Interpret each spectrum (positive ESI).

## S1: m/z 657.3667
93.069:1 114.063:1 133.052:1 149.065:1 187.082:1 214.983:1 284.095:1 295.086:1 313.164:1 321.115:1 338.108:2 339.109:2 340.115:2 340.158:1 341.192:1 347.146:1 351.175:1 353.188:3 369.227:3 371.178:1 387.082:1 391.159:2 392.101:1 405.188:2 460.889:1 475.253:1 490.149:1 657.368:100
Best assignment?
Best ion formula, uncertain: C28H58NaO15+. Another ion of the same compound would help confirm this. Retention time: 2.9 min.

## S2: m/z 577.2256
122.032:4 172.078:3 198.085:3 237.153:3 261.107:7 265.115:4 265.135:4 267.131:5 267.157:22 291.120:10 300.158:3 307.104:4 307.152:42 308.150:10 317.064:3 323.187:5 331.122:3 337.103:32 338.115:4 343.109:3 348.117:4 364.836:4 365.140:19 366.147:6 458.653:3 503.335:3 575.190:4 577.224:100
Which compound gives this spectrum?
Best ion formula, uncertain: C27H38NaO12+. A better scan would help confirm this. Retention time: 2.9 min.
Peak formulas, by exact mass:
  291.120 C14H20NaO5+
  307.152 C15H24NaO5+
  331.122 C11H23O11+
  337.103 C18H18NaO5+
  365.140 C13H26NaO10+
  577.224 C27H38NaO12+ (precursor)

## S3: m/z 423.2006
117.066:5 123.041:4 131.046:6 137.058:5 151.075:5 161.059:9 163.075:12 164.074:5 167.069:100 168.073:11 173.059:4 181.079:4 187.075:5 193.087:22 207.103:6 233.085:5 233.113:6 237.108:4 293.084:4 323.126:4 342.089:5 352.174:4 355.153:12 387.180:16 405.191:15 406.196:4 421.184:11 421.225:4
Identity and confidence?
Tentatively 5,5'-Dimethoxysecoisolariciresinol, COc1cc(CC(CO)C(CO)Cc2cc(OC)c(O)c(OC)c2)cc(OC)c1O (C22H30O8, [M+H]+). Likely class: Dibenzylbutane lignans. Retention time: 2.9 min.
Candidates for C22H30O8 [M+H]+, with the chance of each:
  5,5'-Dimethoxysecoisolariciresinol, COc1cc(CC(CO)C(CO)Cc2cc(OC)c(O)c(OC)c2)cc(OC)c1O: 0.55
  other: 0.45
Peak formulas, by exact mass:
  151.075 C9H11O2+
  161.059 C10H9O2+
  163.075 C10H11O2+
  167.069 C9H11O3+
  187.075 C12H11O2+
  193.087 C11H13O3+
  355.153 C21H23O5+ loss of CH8O3
  387.180 C22H27O6+ loss of 2 H2O
  405.191 C22H29O7+ loss of H2O

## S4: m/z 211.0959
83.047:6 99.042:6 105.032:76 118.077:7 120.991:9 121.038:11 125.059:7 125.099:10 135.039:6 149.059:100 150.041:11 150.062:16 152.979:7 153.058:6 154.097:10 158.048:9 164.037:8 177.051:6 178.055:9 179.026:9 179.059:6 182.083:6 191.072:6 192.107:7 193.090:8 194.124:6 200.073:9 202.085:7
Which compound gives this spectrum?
Ion C11H15O4+, likely [M+H]+ of C11H14O4; structure open. Retention time: 2.9 min.

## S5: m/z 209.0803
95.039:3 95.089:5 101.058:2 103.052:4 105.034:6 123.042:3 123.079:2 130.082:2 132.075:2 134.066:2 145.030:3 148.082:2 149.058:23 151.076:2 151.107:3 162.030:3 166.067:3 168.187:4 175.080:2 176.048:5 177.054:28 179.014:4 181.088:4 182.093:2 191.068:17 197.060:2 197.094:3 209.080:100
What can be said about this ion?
The ion is C11H13O4+. Retention time: 2.9 min.

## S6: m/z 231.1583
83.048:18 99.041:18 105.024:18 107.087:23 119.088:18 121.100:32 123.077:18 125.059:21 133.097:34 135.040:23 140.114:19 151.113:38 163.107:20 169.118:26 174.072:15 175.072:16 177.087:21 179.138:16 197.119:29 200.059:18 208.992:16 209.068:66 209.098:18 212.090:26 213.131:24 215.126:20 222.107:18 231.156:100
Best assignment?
Small ions: 163.107 C6H15N2O3+. No formula scored well. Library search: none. Retention time: 2.9 min.

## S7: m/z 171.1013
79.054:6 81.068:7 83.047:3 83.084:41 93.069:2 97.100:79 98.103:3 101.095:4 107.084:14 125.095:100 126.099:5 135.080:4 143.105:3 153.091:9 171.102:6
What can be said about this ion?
The ion is C9H15O3+. A better scan would help confirm this. Retention time: 3.0 min.

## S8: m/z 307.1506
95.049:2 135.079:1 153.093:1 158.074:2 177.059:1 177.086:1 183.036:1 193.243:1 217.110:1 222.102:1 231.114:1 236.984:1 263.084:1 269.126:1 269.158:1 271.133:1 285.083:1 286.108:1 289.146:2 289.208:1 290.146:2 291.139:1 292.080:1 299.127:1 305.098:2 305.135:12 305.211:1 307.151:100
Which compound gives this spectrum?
Best ion formula, uncertain: C15H24NaO5+. A better scan would help confirm this. Retention time: 3.0 min.

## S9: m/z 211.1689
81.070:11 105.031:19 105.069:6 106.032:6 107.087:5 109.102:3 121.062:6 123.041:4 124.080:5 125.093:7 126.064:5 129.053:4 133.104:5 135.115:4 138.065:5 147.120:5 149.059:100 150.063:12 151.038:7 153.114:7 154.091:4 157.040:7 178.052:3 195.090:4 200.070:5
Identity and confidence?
The ion is C13H23O2+. A better scan would help confirm this. Some main peaks are unassigned, so the spectrum may be mixed. Retention time: 3.0 min.

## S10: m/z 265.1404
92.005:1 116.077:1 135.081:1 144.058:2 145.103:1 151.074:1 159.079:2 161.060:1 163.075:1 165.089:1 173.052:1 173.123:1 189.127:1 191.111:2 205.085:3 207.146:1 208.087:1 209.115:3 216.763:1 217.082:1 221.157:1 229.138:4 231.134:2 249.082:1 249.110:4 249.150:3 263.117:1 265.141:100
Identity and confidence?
Best ion formula, uncertain: C13H22NaO4+. A better scan would help confirm this. Retention time: 3.0 min.

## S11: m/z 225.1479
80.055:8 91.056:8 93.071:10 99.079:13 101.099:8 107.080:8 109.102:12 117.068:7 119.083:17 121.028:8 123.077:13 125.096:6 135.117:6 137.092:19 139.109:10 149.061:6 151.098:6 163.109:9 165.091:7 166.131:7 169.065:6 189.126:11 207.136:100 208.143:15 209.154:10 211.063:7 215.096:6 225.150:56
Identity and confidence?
Best ion formula, uncertain: C13H21O3+. Retention time: 3.0 min.

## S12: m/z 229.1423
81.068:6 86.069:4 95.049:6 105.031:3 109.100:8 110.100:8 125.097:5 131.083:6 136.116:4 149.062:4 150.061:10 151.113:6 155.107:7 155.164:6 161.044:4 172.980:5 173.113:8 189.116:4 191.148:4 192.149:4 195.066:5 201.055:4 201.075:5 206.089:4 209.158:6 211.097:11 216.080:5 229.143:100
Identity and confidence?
Best ion formula, uncertain: C12H21O4+. A better scan would help confirm this. Retention time: 3.0 min.

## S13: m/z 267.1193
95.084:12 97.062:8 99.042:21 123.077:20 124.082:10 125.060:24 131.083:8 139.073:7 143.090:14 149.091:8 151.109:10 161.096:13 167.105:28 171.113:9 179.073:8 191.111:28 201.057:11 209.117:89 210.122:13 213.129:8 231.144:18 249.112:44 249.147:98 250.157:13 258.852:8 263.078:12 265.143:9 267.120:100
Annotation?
Best ion formula, uncertain: C12H20NaO5+. A better scan would help confirm this. Retention time: 3.0 min.

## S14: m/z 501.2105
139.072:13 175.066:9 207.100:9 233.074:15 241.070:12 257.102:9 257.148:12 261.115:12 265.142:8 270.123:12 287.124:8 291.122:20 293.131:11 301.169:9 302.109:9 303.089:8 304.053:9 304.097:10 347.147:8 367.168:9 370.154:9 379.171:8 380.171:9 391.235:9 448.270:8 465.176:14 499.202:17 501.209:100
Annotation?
Best ion formula, uncertain: C25H34NaO9+. A better scan would help confirm this. Retention time: 3.0 min.

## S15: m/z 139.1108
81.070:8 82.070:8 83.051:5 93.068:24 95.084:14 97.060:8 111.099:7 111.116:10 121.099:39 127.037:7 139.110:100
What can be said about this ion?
The ion is C9H15O+. A better scan would help confirm this. Retention time: 3.0 min.

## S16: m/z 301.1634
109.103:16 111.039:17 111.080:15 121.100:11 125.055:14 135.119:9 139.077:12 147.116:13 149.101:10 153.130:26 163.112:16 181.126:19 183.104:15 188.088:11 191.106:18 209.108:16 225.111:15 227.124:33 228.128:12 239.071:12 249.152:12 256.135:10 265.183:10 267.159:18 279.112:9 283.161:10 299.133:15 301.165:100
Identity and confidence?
Best ion formula, uncertain: C15H25O6+. A better scan would help confirm this. Retention time: 3.1 min.

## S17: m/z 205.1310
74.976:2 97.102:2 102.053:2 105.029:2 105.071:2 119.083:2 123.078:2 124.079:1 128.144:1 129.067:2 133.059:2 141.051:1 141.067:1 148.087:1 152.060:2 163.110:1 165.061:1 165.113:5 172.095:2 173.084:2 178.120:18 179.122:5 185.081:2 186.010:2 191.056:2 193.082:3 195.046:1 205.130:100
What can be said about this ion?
The ion is C10H18N2NaO+. A better scan would help confirm this. Retention time: 3.1 min.
Peak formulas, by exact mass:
  97.102 C7H13+
  123.078 C6H12NaO+ loss of C4H6N2
  178.120 C9H17NNaO+ loss of HCN
  205.130 C10H18N2NaO+ (precursor)

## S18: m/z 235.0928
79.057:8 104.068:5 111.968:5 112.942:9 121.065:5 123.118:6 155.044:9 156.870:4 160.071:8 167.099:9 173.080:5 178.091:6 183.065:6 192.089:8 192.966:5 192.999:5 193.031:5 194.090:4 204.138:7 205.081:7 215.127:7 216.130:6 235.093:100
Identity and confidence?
Best ion formula, uncertain: C11H16NaO4+. Another ion of the same compound would help confirm this. Retention time: 3.1 min.

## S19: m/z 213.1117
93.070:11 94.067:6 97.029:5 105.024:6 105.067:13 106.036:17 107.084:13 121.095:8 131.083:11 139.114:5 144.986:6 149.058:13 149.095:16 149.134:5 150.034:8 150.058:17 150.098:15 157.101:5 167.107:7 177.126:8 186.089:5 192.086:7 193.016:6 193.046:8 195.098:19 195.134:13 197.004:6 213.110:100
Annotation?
Best ion formula, uncertain: C11H17O4+. Retention time: 3.1 min.

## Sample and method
Instrument: maXis
This injection: run type: blank
Data set: Danone fermentation study
Tags: fecal, fermentation, fermented foods
